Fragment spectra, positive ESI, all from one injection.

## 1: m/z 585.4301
119.0872 : 100,
583.4169 : 90,
157.1022 : 72 C12H13+,
145.1023 : 61 C11H13+,
221.1516 : 59,
95.0868 : 54 C7H11+,
491.3526 : 53 C33H47O3+ loss of C7H10,
133.1012 : 48 C10H13+,
147.1176 : 45 C11H15+,
143.0859 : 44 C11H11+
What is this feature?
Tentative composition C40H57O3+. Confidence 0.56. It comes off at 7.1 min.

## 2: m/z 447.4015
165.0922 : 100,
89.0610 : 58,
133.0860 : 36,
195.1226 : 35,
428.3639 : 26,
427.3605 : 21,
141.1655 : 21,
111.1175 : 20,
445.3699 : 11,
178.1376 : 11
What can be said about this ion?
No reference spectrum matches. No formula scored well. Fragments with one fitting formula: 165.0922 C10H13O2+, 111.1175 C8H15+, 89.0610 C4H9O2+. It comes off at 7.1 min.

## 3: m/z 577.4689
339.3264 : 100 C22H43O2+,
340.3281 : 27,
311.2933 : 10,
89.0592 : 5
What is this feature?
Ion C32H65O8+, likely [M+H]+ of C32H64O8; structure open. Confidence 0.74. It comes off at 7.2 min.
Chance of each structure for C32H64O8 [M+H]+: CCCCCCCCCCCCCCCCCCCC(=O)OCCOCCOCCOCCOCCOCCO (in silico), p=21%; not listed, p=79%

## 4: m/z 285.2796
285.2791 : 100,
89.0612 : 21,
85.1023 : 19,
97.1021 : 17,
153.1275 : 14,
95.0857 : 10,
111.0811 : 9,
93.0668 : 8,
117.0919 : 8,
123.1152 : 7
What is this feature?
Composition C18H37O2+; not identified further. It comes off at 7.3 min.

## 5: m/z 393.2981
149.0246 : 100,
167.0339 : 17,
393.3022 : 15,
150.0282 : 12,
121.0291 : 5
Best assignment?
Ion C22H42NaO4+, likely [M+Na]+ of C22H42O4; structure open. It comes off at 7.3 min.

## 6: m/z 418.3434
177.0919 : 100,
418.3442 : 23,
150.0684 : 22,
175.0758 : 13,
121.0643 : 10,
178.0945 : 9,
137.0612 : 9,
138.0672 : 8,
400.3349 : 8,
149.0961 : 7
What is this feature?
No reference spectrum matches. Formula candidates: C25H44N3O2+, score 0.79; C23H49NO3P+, score 0.09. The first would be C25H43N3O2 as [M+H]+. If C25H44N3O2+: assigned ions: 400.3349 C25H42N3O+, 177.0919 C11H13O2+, 175.0758 C11H11O2+, 149.0961 C10H13O+, 138.0672 C6H8N3O+, 121.0643 C8H9O+. It comes off at 7.3 min.

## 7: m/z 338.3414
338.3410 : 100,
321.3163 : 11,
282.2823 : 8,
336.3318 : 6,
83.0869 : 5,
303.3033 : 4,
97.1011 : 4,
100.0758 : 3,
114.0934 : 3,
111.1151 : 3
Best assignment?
Tentatively the lipid FA 22:1 amide (C22H43NO, [M+H]+). It comes off at 7.3 min.

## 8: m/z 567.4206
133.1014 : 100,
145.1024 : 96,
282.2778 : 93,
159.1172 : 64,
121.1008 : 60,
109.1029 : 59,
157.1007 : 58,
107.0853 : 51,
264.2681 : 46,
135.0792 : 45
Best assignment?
Tentative composition C40H55O2+. It comes off at 7.4 min.

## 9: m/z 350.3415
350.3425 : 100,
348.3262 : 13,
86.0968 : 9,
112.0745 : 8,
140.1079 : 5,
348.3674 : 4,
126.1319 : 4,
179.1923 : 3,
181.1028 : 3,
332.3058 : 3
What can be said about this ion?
Tentative composition C23H44NO+. A better scan would help confirm this. It comes off at 7.4 min.

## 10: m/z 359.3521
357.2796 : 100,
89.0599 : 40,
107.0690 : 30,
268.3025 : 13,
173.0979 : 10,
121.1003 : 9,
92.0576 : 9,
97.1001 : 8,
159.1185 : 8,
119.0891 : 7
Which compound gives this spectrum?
Composition C22H47O3+; not identified further. A better scan would help confirm this. Some main peaks are unassigned, so the spectrum may be mixed. It comes off at 7.5 min.

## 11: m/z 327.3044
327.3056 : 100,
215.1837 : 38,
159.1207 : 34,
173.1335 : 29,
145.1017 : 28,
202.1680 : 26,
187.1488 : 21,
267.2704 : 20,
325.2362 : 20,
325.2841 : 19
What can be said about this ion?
Tentative composition C24H39+. A better scan would help confirm this. Some main peaks are unassigned, so the spectrum may be mixed. It comes off at 7.5 min.

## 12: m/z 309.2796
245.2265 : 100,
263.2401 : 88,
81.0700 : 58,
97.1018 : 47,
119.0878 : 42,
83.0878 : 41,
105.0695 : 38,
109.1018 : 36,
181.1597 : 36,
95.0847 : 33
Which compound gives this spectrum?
Composition C20H37O2+; not identified further. A better scan would help confirm this. Some main peaks are unassigned, so the spectrum may be mixed. It comes off at 7.5 min.

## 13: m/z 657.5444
357.2795 : 100 C24H37O2+,
283.2636 : 24 C18H35O2+,
358.2861 : 23 C24H38O2+•,
199.1321 : 13,
311.2979 : 13,
655.4742 : 11,
265.2531 : 10 C18H33O+,
163.1490 : 10 C12H19+,
133.1020 : 9 C10H13+,
135.1195 : 9
Identity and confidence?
Ion C42H73O5+, likely [M+H]+ of C42H72O5; structure open. Confidence 0.89. It comes off at 7.5 min.
Chance of each structure for C42H72O5 [M+H]+: CCCCCCCCC=CCCCCCCCC(=O)OC1CCC2(C)C(C1)CC(O)C1C2CCC2(C)C(C(C)CCC(=O)O)CCC12 (in silico), p=13%; CCCCCCCCC=CCCCCCCCC(=O)OC1CCC2(C)C(CCC3C2CC(O)C2(C)C(C(C)CCC(=O)O)CCC32)C1, p=8%; CCCCCCCCC=CCCCCCCCC(=O)OC1CC2CC(O)CCC2(C)C2CCC3(C)C(C(C)CCC(=O)O)CCC3C12, p=5%; not listed, p=74%

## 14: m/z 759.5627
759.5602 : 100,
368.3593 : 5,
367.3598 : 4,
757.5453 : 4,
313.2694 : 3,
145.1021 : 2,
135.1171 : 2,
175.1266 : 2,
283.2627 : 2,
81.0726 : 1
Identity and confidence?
Tentative composition C40H80NaO11+. Another ion of the same compound would help confirm this. It comes off at 7.5 min.

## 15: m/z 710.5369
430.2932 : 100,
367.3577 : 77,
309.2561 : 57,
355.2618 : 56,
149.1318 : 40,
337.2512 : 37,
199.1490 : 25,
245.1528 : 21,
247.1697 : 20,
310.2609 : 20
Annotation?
Composition C44H72NO6+; not identified further. A better scan would help confirm this. It comes off at 7.6 min.

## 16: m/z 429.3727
191.1077 : 100 C12H15O2+,
429.3749 : 69 C29H49O2+ precursor,
164.0831 : 56 C10H12O2+•,
192.1093 : 21,
152.0849 : 18,
151.0752 : 16 C9H11O2+,
189.0931 : 14,
158.0730 : 10 C11H10O+•,
79.0556 : 10,
121.0663 : 9
Best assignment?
Tentative composition C29H49O2+. A better scan would help confirm this. Confidence 0.89. It comes off at 7.6 min.

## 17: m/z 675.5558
357.2791 : 100 C24H37O2+,
358.2826 : 23,
283.2633 : 19 C18H35O2+,
339.2675 : 11 C24H35O+,
265.2532 : 5 C18H33O+,
135.1174 : 4 C10H15+
Identity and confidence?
Ion C42H75O6+, likely [M+H]+ of C42H74O6; structure open. Likely class: Steroids and steroid derivatives. Confidence 0.89. It comes off at 7.6 min.
Chance of each structure for C42H74O6 [M+H]+: CCCCCCC(O)CCCCCCCCCCC(=O)OC1CCC2(C)C(CCC3C2CC(O)C2(C)C(C(C)CCC(=O)O)CCC32)C1 (in silico), p=8%; CCCCCCC(O)CCCCCCCCCCC(=O)OC1CCC2(C)C(C1)CC(O)C1C2CCC2(C)C(C(C)CCC(=O)O)CCC12 (in silico), p=6%; not listed, p=86%

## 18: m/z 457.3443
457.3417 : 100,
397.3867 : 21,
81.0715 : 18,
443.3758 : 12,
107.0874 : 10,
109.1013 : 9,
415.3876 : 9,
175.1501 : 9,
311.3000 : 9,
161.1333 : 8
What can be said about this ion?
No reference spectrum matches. No formula scored well. Fragments with one fitting formula: 161.1333 C12H17+, 109.1013 C8H13+. It comes off at 7.7 min.

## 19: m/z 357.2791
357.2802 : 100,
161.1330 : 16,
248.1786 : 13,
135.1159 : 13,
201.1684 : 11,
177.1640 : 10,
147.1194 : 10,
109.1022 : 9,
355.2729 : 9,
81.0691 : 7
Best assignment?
Composition C24H37O2+; not identified further. It comes off at 7.7 min.

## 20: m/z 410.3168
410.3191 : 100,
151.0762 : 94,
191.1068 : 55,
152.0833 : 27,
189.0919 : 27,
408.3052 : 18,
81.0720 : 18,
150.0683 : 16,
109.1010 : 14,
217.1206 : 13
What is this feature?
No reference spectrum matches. No formula scored well. Fragments with one fitting formula: 109.1010 C8H13+. It comes off at 7.7 min.

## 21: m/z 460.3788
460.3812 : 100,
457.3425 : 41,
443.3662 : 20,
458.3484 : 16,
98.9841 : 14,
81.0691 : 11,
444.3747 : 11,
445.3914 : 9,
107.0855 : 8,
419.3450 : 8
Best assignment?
Tentative composition C29H50NO3+. A better scan would help confirm this. It comes off at 7.7 min.

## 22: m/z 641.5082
294.2432 : 100 C18H32NO2+,
237.2209 : 46 C16H29O+,
106.0501 : 36 C3H8NO3+,
312.2533 : 31 C18H34NO3+,
145.0613 : 30 C5H9N2O3+,
399.2878 : 28 C21H39N2O5+,
623.5021 : 21 C36H67N2O6+ loss of H2O,
295.2445 : 20,
266.2486 : 19 C17H32NO+,
381.2727 : 16
Annotation?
Ion C36H69N2O7+, likely [M+H]+ of C36H68N2O7; structure open. Confidence 0.97. It comes off at 7.7 min.
Chance of each structure for C36H68N2O7 [M+H]+: Topostin D (D640), CCCCCCCCCCCCCC(CC(=O)NCC(=O)NC(CO)C(=O)O)OC(=O)CCCCCCCCCCCC(C)C, p=14%; CC(C)CCCCCCCCCCCC(=O)OC(CCCCCCCCCCC(C)C)CC(=O)NCC(=O)NC(CO)C(=O)O, p=14%; NAGlySer 15:0/16:0, CCCCCCCCCCCCCCC(=O)OC(CCCCCCCC)CCCCCCC(=O)NCC(=O)NC(CO)C(=O)O, p=4%; not listed, p=68%

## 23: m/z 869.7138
98.9847 : 100 H4O4P+,
435.3603 : 21 C24H52O4P+,
267.1740 : 19,
116.9952 : 9,
593.2767 : 7,
436.3640 : 5,
533.2530 : 4
Annotation?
Ion C48H103O8P2+, likely [2M+H]+ of C24H51O4P; structure open. Another ion of the same compound would help confirm this. Confidence 0.77. It comes off at 7.7 min.

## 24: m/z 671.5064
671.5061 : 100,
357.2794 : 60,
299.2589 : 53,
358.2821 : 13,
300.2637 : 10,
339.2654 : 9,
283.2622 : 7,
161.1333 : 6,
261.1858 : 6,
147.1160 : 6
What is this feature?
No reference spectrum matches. No formula scored well. Fragments with one fitting formula: 161.1333 C12H17+. It comes off at 7.7 min.

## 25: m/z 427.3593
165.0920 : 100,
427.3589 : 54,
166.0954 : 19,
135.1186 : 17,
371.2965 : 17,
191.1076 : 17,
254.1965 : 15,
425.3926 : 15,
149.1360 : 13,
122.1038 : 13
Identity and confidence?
Tentative composition C29H47O2+. A better scan would help confirm this. It comes off at 7.8 min.

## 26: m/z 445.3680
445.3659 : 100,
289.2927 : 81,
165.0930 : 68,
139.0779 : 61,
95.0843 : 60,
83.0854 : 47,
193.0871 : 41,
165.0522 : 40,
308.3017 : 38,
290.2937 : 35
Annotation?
Tentative composition C29H49O3+. Some main peaks are unassigned, so the spectrum may be mixed. It comes off at 7.8 min.

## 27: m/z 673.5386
357.2793 : 100 C24H37O2+,
299.2579 : 88 C18H35O3+,
300.2599 : 24,
358.2860 : 20 C24H38O2+•,
141.1276 : 15 C9H17O+,
283.2652 : 14 C18H35O2+,
215.1812 : 13 C16H23+,
189.1650 : 12 C14H21+,
275.2021 : 11 C18H27O2+,
161.1312 : 10
What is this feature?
Tentatively CCCCCCCCC=CCCCCCCCC(=O)OC1CCC2(C)C(C1)CC(O)C1C2CC(O)C2(C)C(C(C)CCC(=O)O)CCC12 or a related isomer (C42H72O6, [M+H]+). Confidence 0.56. It comes off at 7.8 min.

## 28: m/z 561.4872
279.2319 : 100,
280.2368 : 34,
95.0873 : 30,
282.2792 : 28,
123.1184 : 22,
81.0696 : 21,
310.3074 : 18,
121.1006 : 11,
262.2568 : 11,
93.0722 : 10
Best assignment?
Tentative composition C36H65O4+. It comes off at 7.9 min.

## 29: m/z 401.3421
137.0607 : 100 C8H9O2+,
163.0756 : 41 C10H11O2+,
177.0923 : 21 C11H13O2+,
399.3627 : 19,
135.0789 : 18,
138.0642 : 15,
191.1078 : 14 C12H15O2+,
135.1164 : 11 C10H15+,
141.1651 : 11 C10H21+,
83.0832 : 10
Which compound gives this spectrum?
Ion C27H45O2+, likely [M+H]+ of C27H44O2; structure open. Confidence 0.80. It comes off at 7.9 min.
Chance of each structure for C27H44O2 [M+H]+: CC(C)=CCCC(C)CCCC(C)CCCC1(C)CCc2cc(O)cc(C)c2O1, p=21%; CC(=CCCC(C)CCCC1(C)CCc2cc(O)cc(C)c2O1)CCCC(C)C, p=15%; CC(=CCCC1(C)CCc2cc(O)cc(C)c2O1)CCCC(C)CCCC(C)C, p=15%; Cc1cc(O)cc2c1OC(C)(C=CCC(C)CCCC(C)CCCC(C)C)CC2, p=3%; not listed, p=46%

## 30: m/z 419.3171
149.0241 : 100 C8H5O3+,
85.1028 : 43,
127.1481 : 19 C9H19+,
417.3349 : 18,
121.0263 : 17,
151.0752 : 16 C9H11O2+,
182.1695 : 10,
188.1545 : 10,
417.2998 : 9,
119.0865 : 8 C9H11+
What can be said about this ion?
Ion C26H43O4+, likely [M+H]+ of C26H42O4; structure open. Confidence 0.85. It comes off at 7.9 min.
Chance of each structure for C26H42O4 [M+H]+: Diisononyl phthalate, CC(C)CCCCCCOC(=O)c1ccccc1C(=O)OCCCCCCC(C)C, p=22%; Octyl decyl phthalate, CCCCCCCCCCOC(=O)c1ccccc1C(=O)OCCCCCCCC, p=4%; not listed, p=74%

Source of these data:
Sample origin: Homo sapiens
Instrument: maXis
Extract: 90% ethanol
Material: feces (swab extract)
Method: RP C18 LC-MS/MS positive, maXis qTOF
Project: AMG 500 antibiotics 09222016
Tags: Fecal, American Gut, antibiotic
